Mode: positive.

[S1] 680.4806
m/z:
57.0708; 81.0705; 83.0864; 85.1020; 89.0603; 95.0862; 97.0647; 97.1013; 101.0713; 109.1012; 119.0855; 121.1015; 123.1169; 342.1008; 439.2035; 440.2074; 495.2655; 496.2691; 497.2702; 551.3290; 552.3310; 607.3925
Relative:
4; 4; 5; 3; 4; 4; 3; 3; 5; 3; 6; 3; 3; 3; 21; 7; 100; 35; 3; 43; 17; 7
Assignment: Tentatively Tris(2,4-di-tert-butylphenyl)phosphate, CC(C)(C)c1ccc(OP(=O)(Oc2ccc(C(C)(C)C)cc2C(C)(C)C)Oc2ccc(C(C)(C)C)cc2C(C)(C)C)c(C(C)(C)C)c1 or a related isomer (C42H63O4P, [M+NH4]+). Estimated probability 0.64. RT 24.3 min.
Chance of each structure for C42H63O4P [M+NH4]+: 0.42 Tris(2,4-di-tert-butylphenyl)phosphate, CC(C)(C)c1ccc(OP(=O)(Oc2ccc(C(C)(C)C)cc2C(C)(C)C)Oc2ccc(C(C)(C)C)cc2C(C)(C)C)c(C(C)(C)C)c1 | 0.05 tris(3,5-ditert-butylphenyl) phosphate, CC(C)(C)c1cc(OP(=O)(Oc2cc(C(C)(C)C)cc(C(C)(C)C)c2)Oc2cc(C(C)(C)C)cc(C(C)(C)C)c2)cc(C(C)(C)C)c1 | 0.53 other
Peaks: 607.3925 C38H56O4P+ | 551.3290 C34H48O4P+ | 495.2655 C30H40O4P+ | 439.2035 C26H32O4P+ | 119.0855 C9H11+ | 83.0864 C6H11+ | 57.0708 C4H9+

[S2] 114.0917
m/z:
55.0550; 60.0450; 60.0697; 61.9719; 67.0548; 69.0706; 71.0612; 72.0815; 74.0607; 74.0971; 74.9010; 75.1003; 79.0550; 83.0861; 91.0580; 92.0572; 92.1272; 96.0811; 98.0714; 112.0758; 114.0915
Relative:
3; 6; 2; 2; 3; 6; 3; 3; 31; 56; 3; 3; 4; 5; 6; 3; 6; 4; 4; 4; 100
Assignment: Ion formula probably C6H12NO+. Estimated probability 0.84. RT 24.2 min.
Peaks: 114.0915 precursor | 96.0811 C6H10N+ | 79.0550 C6H7+ | 74.0607 C3H8NO+ | 72.0815 C4H10N+ | 69.0706 C5H9+ | 67.0548 C5H7+ | 60.0450 C2H6NO+ | 55.0550 C4H7+

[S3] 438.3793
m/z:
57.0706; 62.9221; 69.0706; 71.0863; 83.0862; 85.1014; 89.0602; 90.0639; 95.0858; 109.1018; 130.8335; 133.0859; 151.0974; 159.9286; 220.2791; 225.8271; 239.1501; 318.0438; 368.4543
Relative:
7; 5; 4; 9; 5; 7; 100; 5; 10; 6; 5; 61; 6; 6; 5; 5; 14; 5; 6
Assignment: Likely formula C23H48O6 ([M+NH4]+, ion C23H52NO6+). Estimated probability 0.86. RT 24.2 min.
Chance of each structure for C23H48O6 [M+NH4]+: 0.13 2-[2-[2-[2-(2-tridecoxyethoxy)ethoxy]ethoxy]ethoxy]ethanol, CCCCCCCCCCCCCOCCOCCOCCOCCOCCO | 0.08 CCCCCCCCCCCC(C)OCCOCCOCCOCCOCCO (in silico) | 0.03 CCCCCCCC(CCCCC)OCCOCCOCCOCCOCCO | 0.76 other
Peaks: 239.1501 C10H23O6+ | 151.0974 C6H15O4+ | 109.1018 C8H13+ | 95.0858 C7H11+ | 85.1014 C6H13+ | 83.0862 C6H11+ | 71.0863 C5H11+ | 69.0706 C5H9+ | 57.0706 C4H9+

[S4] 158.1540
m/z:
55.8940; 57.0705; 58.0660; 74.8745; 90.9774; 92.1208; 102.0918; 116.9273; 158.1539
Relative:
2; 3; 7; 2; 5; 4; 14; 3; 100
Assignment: Ion formula probably C9H20NO+. This spectrum alone may not be enough to confirm it. Estimated probability 0.84. RT 24.3 min.
Peaks: 158.1539 precursor | 102.0918 C5H12NO+ | 58.0660 C3H8N+ | 57.0705 C4H9+

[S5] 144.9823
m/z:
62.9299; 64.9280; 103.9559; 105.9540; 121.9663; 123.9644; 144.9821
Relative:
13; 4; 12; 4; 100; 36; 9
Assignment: Reads as inorganic or metal-containing ion. Estimated probability 0.80. RT 24.2 min.

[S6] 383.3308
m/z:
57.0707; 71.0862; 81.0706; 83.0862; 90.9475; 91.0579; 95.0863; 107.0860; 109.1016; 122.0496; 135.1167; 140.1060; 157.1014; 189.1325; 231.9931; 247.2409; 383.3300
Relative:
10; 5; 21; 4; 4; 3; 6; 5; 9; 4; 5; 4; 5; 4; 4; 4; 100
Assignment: Likely formula C27H42O ([M+H]+, ion C27H43O+). Estimated probability 0.87. RT 24.3 min.
Chance of each structure for C27H42O [M+H]+: 0.35 3,5-cholestadien-7-one, CC(C)CCCC(C)C1CCC2C3C(=O)C=C4C=CCCC4(C)C3CCC12C | 0.09 CC(C)CCCC(C)C1CCC2C3C(C=O)=C4C=CCCC4(C)C3CCC12C | 0.06 CC(C)CCCC(C)C1CCC2C3=CC=C4CC(=O)CCC4(C)C3CCC21C | 0.50 other
Peaks: 383.3300 precursor | 157.1014 C12H13+ | 135.1167 C10H15+ | 109.1016 C8H13+ | 107.0860 C8H11+ | 95.0863 C7H11+ | 83.0862 C6H11+ | 81.0706 C6H9+ | 71.0862 C5H11+ | 57.0707 C4H9+

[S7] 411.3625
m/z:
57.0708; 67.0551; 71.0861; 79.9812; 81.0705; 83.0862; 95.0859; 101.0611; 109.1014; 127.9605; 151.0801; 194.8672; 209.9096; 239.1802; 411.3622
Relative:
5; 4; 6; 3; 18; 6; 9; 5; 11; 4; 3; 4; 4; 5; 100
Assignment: Ion formula probably C29H47O+. Estimated probability 0.89. RT 24.3 min.
Peaks: 411.3622 precursor | 239.1802 C18H23+ | 109.1014 C8H13+ | 95.0859 C7H11+ | 83.0862 C6H11+ | 81.0705 C6H9+ | 71.0861 C5H11+ | 67.0551 C5H7+ | 57.0708 C4H9+

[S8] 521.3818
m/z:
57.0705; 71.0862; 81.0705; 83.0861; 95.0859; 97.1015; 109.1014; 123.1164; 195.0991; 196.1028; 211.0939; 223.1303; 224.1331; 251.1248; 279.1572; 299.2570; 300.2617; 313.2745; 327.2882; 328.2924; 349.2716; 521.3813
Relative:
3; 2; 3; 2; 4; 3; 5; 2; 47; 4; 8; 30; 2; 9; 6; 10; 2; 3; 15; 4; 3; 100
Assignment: Ion formula probably C29H54NaO6+. RT 24.3 min.
Peaks: 521.3813 precursor | 349.2716 C20H38NaO3+ | 313.2745 C19H37O3+ | 279.1572 C14H24NaO4+ | 223.1303 C11H20NaO3+ | 211.0939 C9H16NaO4+ | 195.0991 C9H16NaO3+ | 109.1014 C8H13+ | 97.1015 C7H13+ | 95.0859 C7H11+ | 83.0861 C6H11+ | 81.0705 C6H9+ | 71.0862 C5H11+ | 57.0705 C4H9+

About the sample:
Species: Streptomyces nojiriensis
MS platform: Q Exactive HF
Study design: Test upload of LC-MS data from Streptomyces nojiriensis, strain JCM3382, with three runs that appear to be replicates.
Strain: JCM3382
Project: Test upload 20210730 test Data set
Repository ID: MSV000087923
